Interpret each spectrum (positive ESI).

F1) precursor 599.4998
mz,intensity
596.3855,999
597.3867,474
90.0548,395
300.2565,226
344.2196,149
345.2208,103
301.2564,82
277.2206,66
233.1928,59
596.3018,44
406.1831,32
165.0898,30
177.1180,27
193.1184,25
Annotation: Ion formula probably C34H67N2O6+. Another ion of the same compound would help confirm this. Some main peaks are unassigned, so the spectrum may be mixed. Retention 428 s.

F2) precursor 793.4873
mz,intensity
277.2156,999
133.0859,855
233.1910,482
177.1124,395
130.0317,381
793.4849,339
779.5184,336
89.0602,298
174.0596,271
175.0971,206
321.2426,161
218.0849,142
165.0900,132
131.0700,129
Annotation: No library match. Formula: undetermined. Small ions: 89.0602 C4H9O2+. Commonly read as 89.0602 (polyethylene glycol unit), though other structures fit. Retention 446 s.

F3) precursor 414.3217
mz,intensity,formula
121.0655,999,C8H9O+
271.1528,450,C14H23O5+
165.0923,438,C10H13O2+
133.0863,291,
209.1166,251,C12H17O3+
247.2032,219,
147.0803,209,
89.0616,203,
183.1028,101,C10H15O3+
272.1547,95,
135.0822,89,C9H11O+
179.1060,85,C11H15O2+
285.1705,80,C15H25O5+
93.0702,79,C7H9+
Annotation: C23H44NO5+; most likely C23H40O5 as [M+NH4]+. No structure assigned. Retention 425 s.
Ranked candidates for C23H40O5 [M+NH4]+: CCCCCCC(C)(C)c1ccc(OCCOCCOCCOCCO)cc1 30%; none of these 70%

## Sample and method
Acquired on: maXis
Sample metadata: method: C18 RP-UHPLC, Bruker maXis Impact; run type: blank
Project: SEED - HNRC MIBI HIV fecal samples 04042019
